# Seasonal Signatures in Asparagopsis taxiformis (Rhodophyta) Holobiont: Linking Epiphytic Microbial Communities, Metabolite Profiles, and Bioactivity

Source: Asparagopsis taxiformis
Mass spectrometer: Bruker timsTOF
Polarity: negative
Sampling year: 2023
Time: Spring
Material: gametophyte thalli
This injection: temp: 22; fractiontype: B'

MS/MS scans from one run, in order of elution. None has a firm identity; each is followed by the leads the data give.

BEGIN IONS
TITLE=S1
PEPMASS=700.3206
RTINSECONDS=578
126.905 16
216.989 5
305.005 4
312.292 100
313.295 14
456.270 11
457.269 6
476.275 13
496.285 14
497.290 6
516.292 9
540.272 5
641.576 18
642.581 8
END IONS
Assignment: Candidate ion formulas, none certain: C41H45F3N3O2S- 0.15. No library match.

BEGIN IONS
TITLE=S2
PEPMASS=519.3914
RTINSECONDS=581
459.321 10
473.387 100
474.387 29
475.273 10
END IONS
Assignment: Tentative composition C28H55O8-. Confidence 0.64.
Peaks: 473.387 C27H53O6- (loss of CH2O2)

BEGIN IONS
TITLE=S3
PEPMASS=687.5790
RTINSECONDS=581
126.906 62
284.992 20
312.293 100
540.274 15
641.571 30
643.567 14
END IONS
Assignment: Reads as inorganic or metal-containing ion. Confidence 0.80. The spectrum may be mixed.

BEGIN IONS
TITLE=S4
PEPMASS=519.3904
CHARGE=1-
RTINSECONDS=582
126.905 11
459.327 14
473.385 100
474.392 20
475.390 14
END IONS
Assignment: Tentative composition C28H55O8-. Confidence 0.72.
Peaks: 473.385 C27H53O6- (loss of CH2O2)

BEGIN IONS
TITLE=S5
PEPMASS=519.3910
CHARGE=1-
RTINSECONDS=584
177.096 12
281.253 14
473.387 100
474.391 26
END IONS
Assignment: Tentative composition C28H55O8-. Confidence 0.85.
Peaks: 473.387 C27H53O6- (loss of CH2O2)

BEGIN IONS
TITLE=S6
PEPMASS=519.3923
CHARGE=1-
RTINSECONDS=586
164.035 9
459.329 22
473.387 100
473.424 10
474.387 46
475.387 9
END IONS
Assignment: Tentative composition C28H55O8-. A better scan would help confirm this. Confidence 0.83.
Peaks: 473.387 C27H53O6- (loss of CH2O2)

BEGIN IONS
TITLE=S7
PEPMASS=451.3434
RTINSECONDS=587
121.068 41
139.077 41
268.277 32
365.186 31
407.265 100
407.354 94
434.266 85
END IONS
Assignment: Tentative composition C27H47O5-. Much of the strong signal is not assigned to this ion.

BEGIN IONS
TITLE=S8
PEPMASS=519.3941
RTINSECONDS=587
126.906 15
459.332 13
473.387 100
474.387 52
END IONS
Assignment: Tentative composition C34H51N2O2-. A better scan would help confirm this.
